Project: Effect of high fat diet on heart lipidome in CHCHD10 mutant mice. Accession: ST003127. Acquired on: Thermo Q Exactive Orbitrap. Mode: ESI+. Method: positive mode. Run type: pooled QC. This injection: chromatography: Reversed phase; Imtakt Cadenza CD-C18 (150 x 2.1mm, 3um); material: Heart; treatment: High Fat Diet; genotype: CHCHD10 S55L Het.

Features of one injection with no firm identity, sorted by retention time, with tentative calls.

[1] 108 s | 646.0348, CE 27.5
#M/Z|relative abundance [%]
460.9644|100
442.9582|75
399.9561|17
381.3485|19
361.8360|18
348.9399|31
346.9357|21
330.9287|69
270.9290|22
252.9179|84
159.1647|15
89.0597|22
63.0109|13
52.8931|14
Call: Reads as inorganic or metal-containing ion. Confidence 0.80.

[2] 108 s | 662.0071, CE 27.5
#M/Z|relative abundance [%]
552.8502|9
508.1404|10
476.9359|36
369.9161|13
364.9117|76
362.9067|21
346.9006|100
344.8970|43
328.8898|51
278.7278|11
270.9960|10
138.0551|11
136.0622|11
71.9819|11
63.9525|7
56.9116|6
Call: Reads as inorganic or metal-containing ion. Confidence 0.65.

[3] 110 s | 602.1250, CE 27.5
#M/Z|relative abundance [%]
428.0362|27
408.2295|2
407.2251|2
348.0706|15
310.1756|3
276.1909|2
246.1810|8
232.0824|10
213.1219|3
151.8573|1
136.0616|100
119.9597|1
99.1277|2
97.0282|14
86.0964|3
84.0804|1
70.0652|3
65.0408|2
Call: Tentatively CCCOC1OC(COP(=O)(O)OP(=O)(O)OCC2OC(n3cnc4c(N)ncnc43)C(O)C2O)C(O)C1O or a related isomer (C18H29N5O14P2, [M+H]+). Likely class: Purine nucleotides. Confidence 0.51.
Fragment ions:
246.1810 = C11H24N3O3+
232.0824 = C10H10N5O2+
136.0616 = C5H6N5+
97.0282 = C5H5O2+
Ranked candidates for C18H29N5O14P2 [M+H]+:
0.13 CC(C)OC1OC(COP(=O)(O)OP(=O)(O)OCC2OC(n3cnc4c(N)ncnc43)C(O)C2O)C(O)C1O
0.04 CCCOC1OC(COP(=O)(O)OP(=O)(O)OCC2OC(n3cnc4c(N)ncnc43)C(O)C2O)C(O)C1O
0.83 none of these
